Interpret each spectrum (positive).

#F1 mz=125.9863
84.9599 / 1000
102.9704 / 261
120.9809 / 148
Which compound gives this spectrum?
Reads as calcium adduct ion (CaC3H4NO2+). Estimated probability 0.65. It comes off at 3.3 min.

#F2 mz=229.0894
91.0544 / 63 (C7H7+)
95.0857 / 81 (C7H11+)
109.1013 / 1000 (C8H13+)
119.0856 / 77 (C9H11+)
137.0601 / 84 (C8H9O2+)
137.0963 / 70 (C9H13O+)
155.1068 / 140 (C9H15O2+)
163.0757 / 129 (C10H11O2+)
165.0912 / 179 (C10H13O2+)
169.0322 / 83 (C8H9O2S+)
173.1176 / 281
177.0913 / 100 (C11H13O2+)
211.0789 / 367 (C11H15O2S+)
229.0895 / 368 (C11H17O3S+ precursor)
What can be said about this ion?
Tentative composition C11H17O3S+. Estimated probability 0.53. It comes off at 3.3 min.

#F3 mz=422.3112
81.0701 / 58 (C6H9+)
93.0701 / 51 (C7H9+)
95.0856 / 49 (C7H11+)
107.0857 / 44 (C8H11+)
109.1013 / 313 (C8H13+)
125.0963 / 49 (C8H13O+)
155.1068 / 109 (C9H15O2+)
173.1175 / 310 (C9H17O3+)
227.1289 / 55 (C12H19O4+)
229.1437 / 1000 (C12H21O4+)
269.1747 / 157
277.2165 / 117 (C18H29O2+)
351.2535 / 112 (C21H35O4+)
369.2635 / 51 (C21H37O5+)
What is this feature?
Likely the lipid MG 18:1;O3 (C21H40O7, [M+NH4]+). Estimated probability 0.71. It comes off at 3.3 min.

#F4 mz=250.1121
134.0462 / 36
165.0230 / 22
182.0497 / 1000 (C6H8N5S+)
194.0496 / 181 (C7H8N5S+)
250.1123 / 625 (C11H16N5S+ precursor)
Best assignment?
[M+H]+ of C11H15N5S; best candidate, uncertain: N-(3-methylbut-2-enyl)-2-methylsulfanyl-7H-purin-6-amine, CSc1nc(NCC=C(C)C)c2[nH]cnc2n1. Estimated probability 0.61. It comes off at 3.3 min.
Candidates for C11H15N5S [M+H]+, with the chance of each: N-(3-methylbut-2-enyl)-2-methylsulfanyl-7H-purin-6-amine, CSc1nc(NCC=C(C)C)c2[nH]cnc2n1 (61%); not listed (39%)

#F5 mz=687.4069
86.0967 / 96 (C5H12N+)
113.0210 / 20
116.0715 / 20 (C5H10NO2+)
120.0812 / 70 (C8H10N+)
246.1232 / 23 (C13H16N3O2+)
423.9423 / 21
475.2531 / 180
528.3178 / 27
574.3210 / 240 (C27H45N5NaO7+)
577.7746 / 22
687.4069 / 1000 (C33H56N6NaO8+ precursor)
What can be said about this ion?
Likely formula C33H56N6O8 ([M+Na]+, ion C33H56N6NaO8+). This scan alone may not settle the call. Estimated probability 0.80. It comes off at 3.4 min.

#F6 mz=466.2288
84.0807 / 52
86.0969 / 106
87.0444 / 441 (C4H7O2+)
105.0549 / 55 (C4H9O3+)
155.0704 / 1000 (C8H11O3+)
156.0114 / 71
156.0776 / 52
173.0811 / 335 (C8H13O4+)
191.0915 / 166 (C8H15O5+)
241.1067 / 65 (C12H17O5+)
259.1169 / 321 (C12H19O6+)
277.1283 / 177 (C12H21O7+)
363.1685 / 58
447.3468 / 50
What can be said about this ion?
[M+NH4]+ of C20H32O11, probably CC(O)CC(=O)OC(C)CC(=O)OC(C)CC(=O)OC(C)CC(=O)OC(C)CC(=O)O. Likely class: Carboxylic acids and derivatives. Estimated probability 0.73. It comes off at 3.4 min.
Candidates for C20H32O11 [M+NH4]+, with the chance of each: CC(O)CC(=O)OC(C)CC(=O)OC(C)CC(=O)OC(C)CC(=O)OC(C)CC(=O)O (73%); not listed (27%)

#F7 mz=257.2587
81.0700 / 82 (C6H9+)
86.0966 / 791 (C5H12N+)
95.0857 / 97 (C7H11+)
103.1229 / 79 (C5H15N2+)
114.0914 / 55 (C6H12NO+)
119.0855 / 127 (C9H11+)
123.1163 / 41 (C9H15+)
131.1182 / 131 (C6H15N2O+)
155.1428 / 72 (C10H19O+)
234.1083 / 253
239.1647 / 55
240.1755 / 110
240.2328 / 292 (C15H30NO+)
257.2588 / 1000 (C15H33N2O+ precursor)
What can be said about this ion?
[M+H]+ of C15H32N2O; a weak lead is N-(5-aminopentyl)decanamide, CCCCCCCCCC(=O)NCCCCCN or something close to it. This structure is predicted, not taken from a compound database. Likely class: Fatty Acyls. Estimated probability 0.65. It comes off at 3.4 min.
Candidates for C15H32N2O [M+H]+, with the chance of each: N-(5-aminopentyl)decanamide, CCCCCCCCCC(=O)NCCCCCN (in silico) (65%); not listed (35%)

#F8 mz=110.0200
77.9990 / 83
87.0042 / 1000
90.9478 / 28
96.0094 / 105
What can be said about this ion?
Reads as magnesium adduct ion (MgC2H4N3O+). Estimated probability 0.92. It comes off at 3.4 min.

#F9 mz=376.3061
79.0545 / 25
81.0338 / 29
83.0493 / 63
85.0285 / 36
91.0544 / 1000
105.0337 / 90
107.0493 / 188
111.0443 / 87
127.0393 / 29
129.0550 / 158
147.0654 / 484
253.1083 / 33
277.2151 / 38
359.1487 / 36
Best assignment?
Ranked ion formulas (unconfirmed): C20H42NO5+ (score 0.61, explains 85%). Top candidate: [M+NH4]+ of C20H38O5. Assuming C20H42NO5+: assigned ions: 147.0654 C6H11O4+, 129.0550 C6H9O3+, 111.0443 C6H7O2+, 107.0493 C7H7O+, 105.0337 C7H5O+, 91.0544 C7H7+, 83.0493 C5H7O+. It comes off at 3.5 min.

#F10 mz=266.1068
198.0446 / 1000 (C6H8N5OS+)
210.0447 / 687 (C7H8N5OS+)
266.1069 / 514 (C11H16N5OS+ precursor)
Best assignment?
Likely formula C11H15N5OS ([M+H]+, ion C11H16N5OS+). This scan alone may not settle the call. Estimated probability 0.91. It comes off at 3.5 min.
Candidates for C11H15N5OS [M+H]+, with the chance of each: CSc1nc(NCC=C(C)C)c2[nH]c(=O)[nH]c2n1 (in silico) (13%); not listed (87%)

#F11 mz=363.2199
81.0701 / 130 (C6H9+)
95.0857 / 94 (C7H11+)
97.0108 / 85 (C5H5S+)
107.0856 / 67 (C8H11+)
115.0578 / 118 (C6H11S+)
133.0683 / 128 (C6H13OS+)
151.1121 / 97 (C10H15O+)
167.0895 / 75 (C10H15S+)
183.0842 / 72 (C10H15OS+)
309.1881 / 94 (C18H29O2S+)
327.1984 / 127 (C18H31O3S+)
345.2099 / 1000 (C18H33O4S+)
348.1453 / 307
363.2182 / 132 (C18H35O5S+ precursor)
Best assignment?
Tentative composition C18H35O5S+. Estimated probability 0.55. It comes off at 3.5 min.
Candidates for C18H34O5S [M+H]+, with the chance of each: 18-sulfooctadec-9-enoic acid, O=C(O)CCCCCCCC=CCCCCCCCCS(=O)(=O)O (14%); CC(C)(CCCS(=O)CCCC(C)(C)CCC(=O)O)CCC(=O)O (5%); not listed (81%)

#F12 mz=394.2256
81.0701 / 751 (C6H9+)
93.0700 / 395 (C7H9+)
95.0856 / 708 (C7H11+)
107.0855 / 291 (C8H11+)
109.1013 / 535 (C8H13+)
119.0856 / 225 (C9H11+)
121.1012 / 405 (C9H13+)
123.1169 / 240 (C9H15+)
135.1169 / 368 (C10H15+)
147.1169 / 220 (C11H15+)
149.1327 / 276 (C11H17+)
277.2161 / 968
279.2317 / 541
359.1890 / 1000 (C18H31O5S+)
Annotation?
Likely formula C18H32O6S ([M+NH4]+, ion C18H36NO6S+). Estimated probability 0.89. It comes off at 3.6 min.

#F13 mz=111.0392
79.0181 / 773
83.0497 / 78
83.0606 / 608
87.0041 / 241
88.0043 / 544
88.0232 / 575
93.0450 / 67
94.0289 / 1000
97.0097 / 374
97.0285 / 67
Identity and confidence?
No annotation. It comes off at 3.6 min.

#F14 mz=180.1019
97.9915 / 61
108.0808 / 18
116.0022 / 80
120.0442 / 46 (C7H6NO+)
120.0806 / 16
137.0473 / 207 (C7H7NO2+•)
152.0708 / 734 (C8H10NO2+)
165.0787 / 197 (C9H11NO2+•)
180.1020 / 1000 (C10H14NO2+ precursor)
Best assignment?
[M+H]+ of C10H13NO2; best candidate, uncertain: ethyl 4-(methylamino)benzoate, CCOC(=O)c1ccc(NC)cc1. Estimated probability 0.54. It comes off at 3.7 min.
Candidates for C10H13NO2 [M+H]+, with the chance of each: ethyl 4-(methylamino)benzoate, CCOC(=O)c1ccc(NC)cc1 (54%); not listed (46%)

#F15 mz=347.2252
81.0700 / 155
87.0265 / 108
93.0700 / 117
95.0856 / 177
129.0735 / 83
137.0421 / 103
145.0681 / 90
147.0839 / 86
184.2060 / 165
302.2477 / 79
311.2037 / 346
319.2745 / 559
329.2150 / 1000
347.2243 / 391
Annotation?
Neutral losses: H2O to 329.2150, 2 H2O to 311.2037. By mass alone: 95.0856 C7H11+, 93.0700 C7H9+, 81.0700 C6H9+. It comes off at 3.7 min.

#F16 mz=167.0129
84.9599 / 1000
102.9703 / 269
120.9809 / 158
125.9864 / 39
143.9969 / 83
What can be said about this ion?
Likely inorganic or metal-containing ion. Estimated probability 0.80. It comes off at 3.7 min.

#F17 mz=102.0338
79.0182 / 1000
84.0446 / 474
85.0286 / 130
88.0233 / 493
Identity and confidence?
The ion is C7H4N+. Another ion of the same compound would help confirm this. Some main peaks are unassigned, so the spectrum may be mixed. It comes off at 3.7 min.

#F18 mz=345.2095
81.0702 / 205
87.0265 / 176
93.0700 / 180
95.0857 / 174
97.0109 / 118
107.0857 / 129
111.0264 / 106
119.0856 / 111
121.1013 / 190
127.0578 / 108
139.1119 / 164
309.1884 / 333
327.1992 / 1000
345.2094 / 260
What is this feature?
Ranked ion formulas (unconfirmed): C18H33O4S+ (score 0.51, explains 96%). Top candidate: [M+H]+ of C18H32O4S. Assuming C18H33O4S+: assigned ions: 327.1992 C18H31O3S+, 309.1884 C18H29O2S+, 139.1119 C9H15O+, 127.0578 C7H11S+, 121.1013 C9H13+, 119.0856 C9H11+, 111.0264 C6H7S+, 107.0857 C8H11+, 97.0109 C5H5S+, 95.0857 C7H11+, 93.0700 C7H9+, 87.0265 C4H7S+, 81.0702 C6H9+. Neutral losses: H2O to 327.1992, 2 H2O to 309.1884. It comes off at 3.8 min.

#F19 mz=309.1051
117.0574 / 112 (C8H7N+•)
130.0652 / 29
142.0652 / 159 (C10H8N+)
148.0216 / 43 (C8H6NS+)
174.0373 / 77 (C10H8NS+)
175.0450 / 68
257.1073 / 72 (C18H13N2+)
258.1152 / 76
291.0949 / 1000 (C18H15N2S+)
Best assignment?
Tentative composition C18H17N2OS+. Estimated probability 0.69. It comes off at 3.8 min.
Candidates for C18H16N2OS [M+H]+, with the chance of each: INH1, Cc1ccc(-c2csc(NC(=O)c3ccccc3)n2)c(C)c1 (11%); not listed (89%)

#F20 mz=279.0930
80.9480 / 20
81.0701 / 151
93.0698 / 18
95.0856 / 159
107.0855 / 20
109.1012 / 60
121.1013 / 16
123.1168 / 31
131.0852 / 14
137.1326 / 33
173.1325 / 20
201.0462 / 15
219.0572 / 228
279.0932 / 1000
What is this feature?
The ion is C18H16OP+. It comes off at 3.8 min.

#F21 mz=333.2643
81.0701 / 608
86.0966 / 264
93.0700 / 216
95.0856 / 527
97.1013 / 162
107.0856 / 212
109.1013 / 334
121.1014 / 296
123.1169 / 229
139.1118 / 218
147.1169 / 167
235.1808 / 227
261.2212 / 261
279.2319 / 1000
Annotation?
By mass alone: 123.1169 C9H15+, 121.1014 C9H13+, 109.1013 C8H13+, 107.0856 C8H11+, 97.1013 C7H13+, 95.0856 C7H11+, 93.0700 C7H9+, 86.0966 C5H12N+, 81.0701 C6H9+. Often a marker: 86.0966 (leucine or isoleucine immonium); isomers are possible. It comes off at 3.9 min.

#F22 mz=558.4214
97.0650 / 29
99.0805 / 53 (C6H11O+)
101.0963 / 59 (C6H13O+)
115.0755 / 177 (C6H11O2+)
117.0911 / 1000 (C6H13O2+)
159.1383 / 22
175.1331 / 475 (C9H19O3+)
233.1750 / 175 (C12H25O4+)
291.2173 / 37
447.3500 / 45
541.3956 / 38
Best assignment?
[M+NH4]+ of C27H56O10; best candidate, uncertain: PPG (9), CC(O)COC(C)COC(C)COC(C)COC(C)COC(C)COC(C)COC(C)COC(C)CO. Estimated probability 0.67. It comes off at 4.0 min.
Candidates for C27H56O10 [M+NH4]+, with the chance of each: PPG (9), CC(O)COC(C)COC(C)COC(C)COC(C)COC(C)COC(C)COC(C)COC(C)CO (67%); not listed (33%)

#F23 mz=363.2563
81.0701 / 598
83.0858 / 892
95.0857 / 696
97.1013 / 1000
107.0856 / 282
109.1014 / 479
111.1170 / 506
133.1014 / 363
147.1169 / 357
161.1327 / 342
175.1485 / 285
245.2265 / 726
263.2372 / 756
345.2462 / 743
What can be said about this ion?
Ranked ion formulas (unconfirmed): C19H39O4S+ (score 0.74, explains 100%). Top candidate: [M+H]+ of C19H38O4S. Assuming C19H39O4S+: fragment formulas: 345.2462 C19H37O3S+, 263.2372 C18H31O+, 245.2265 C18H29+, 175.1485 C13H19+, 161.1327 C12H17+, 147.1169 C11H15+, 133.1014 C10H13+, 111.1170 C8H15+, 109.1014 C8H13+, 107.0856 C8H11+, 97.1013 C7H13+, 95.0857 C7H11+, 83.0858 C6H11+, 81.0701 C6H9+. Neutral losses: H2O to 345.2462. It comes off at 4.0 min.

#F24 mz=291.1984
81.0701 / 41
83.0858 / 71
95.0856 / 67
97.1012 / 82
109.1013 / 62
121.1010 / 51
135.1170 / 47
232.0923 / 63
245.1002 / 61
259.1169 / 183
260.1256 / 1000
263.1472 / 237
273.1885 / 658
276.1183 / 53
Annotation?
Neutral losses: H2O to 273.1885. By mass alone: 97.1012 C7H13+, 83.0858 C6H11+. It comes off at 4.0 min.

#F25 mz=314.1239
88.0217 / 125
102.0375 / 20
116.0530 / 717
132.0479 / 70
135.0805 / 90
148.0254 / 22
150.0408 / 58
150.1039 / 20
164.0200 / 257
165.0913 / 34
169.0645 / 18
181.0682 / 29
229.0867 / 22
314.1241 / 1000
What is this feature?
Tentative composition C14H20NO7+. This spectrum alone may not be enough to confirm it. It comes off at 4.1 min.

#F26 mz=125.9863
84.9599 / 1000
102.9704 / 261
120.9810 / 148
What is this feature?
Reads as calcium adduct ion (CaC3H4NO2+). Estimated probability 0.65. It comes off at 4.1 min.

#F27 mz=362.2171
132.0480 / 129
134.0636 / 155
151.0758 / 126 (C9H11O2+)
166.0359 / 104
166.0990 / 543 (C10H14O2+•)
167.1067 / 62 (C10H15O2+)
169.0862 / 556 (C9H13O3+)
183.0475 / 182
197.0811 / 1000 (C10H13O4+)
198.0712 / 802
253.1436 / 219 (C14H21O4+)
257.1174 / 757
268.0717 / 69
344.1798 / 105
What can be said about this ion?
Likely formula C17H28O7 ([M+NH4]+, ion C17H32NO7+). This scan alone may not settle the call. Estimated probability 0.90. It comes off at 4.1 min.

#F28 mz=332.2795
81.0701 / 279 (C6H9+)
85.1013 / 152 (C6H13+)
95.0856 / 312 (C7H11+)
109.1013 / 261 (C8H13+)
113.0962 / 229 (C7H13O+)
121.1014 / 103 (C9H13+)
123.1169 / 101 (C9H15+)
133.1013 / 162 (C10H13+)
135.1168 / 101 (C10H15+)
161.1326 / 114 (C12H17+)
173.1178 / 237 (C9H17O3+)
187.1331 / 173 (C10H19O3+)
261.2213 / 135 (C18H29O+)
279.2318 / 1000 (C18H31O2+)
Which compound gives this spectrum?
Likely formula C18H34O4 ([M+NH4]+, ion C18H38NO4+). Estimated probability 0.74. It comes off at 4.1 min.

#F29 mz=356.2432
81.0702 / 33
109.1013 / 37
144.0445 / 61 (C9H6NO+)
155.0525 / 44
209.1175 / 699 (C12H17O3+)
237.1123 / 1000
255.1228 / 368 (C13H19O5+)
276.2325 / 180 (C18H30NO+)
277.2165 / 41 (C18H29O2+)
293.1749 / 265 (C17H25O4+)
294.2429 / 501 (C18H32NO2+)
311.1850 / 624 (C17H27O5+)
320.2226 / 33
338.2306 / 37
Annotation?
Tentative composition C19H34NO5+. Estimated probability 0.82. It comes off at 4.2 min.
Candidates, with the chance of each: Dodecyl gallate, CCCCCCCCCCCCOC(=O)c1cc(O)c(O)c(O)c1 as [M+NH4]+ (8%); CCCCCC(O)C=CC=C(CCCCCCCC(=O)OC)[N+](=O)[O-] as [M+H]+ (4%); not listed (88%)

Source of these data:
Source: Homo sapiens
Mass spectrometer: Q Exactive
Study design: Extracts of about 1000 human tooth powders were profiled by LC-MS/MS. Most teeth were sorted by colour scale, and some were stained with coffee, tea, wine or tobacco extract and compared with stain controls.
Clinical group: no disease reported
Method: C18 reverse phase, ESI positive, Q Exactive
Extract: methanol-water (1:1)
Material: tooth powder
Data set: phase2 1000 teeth
Repository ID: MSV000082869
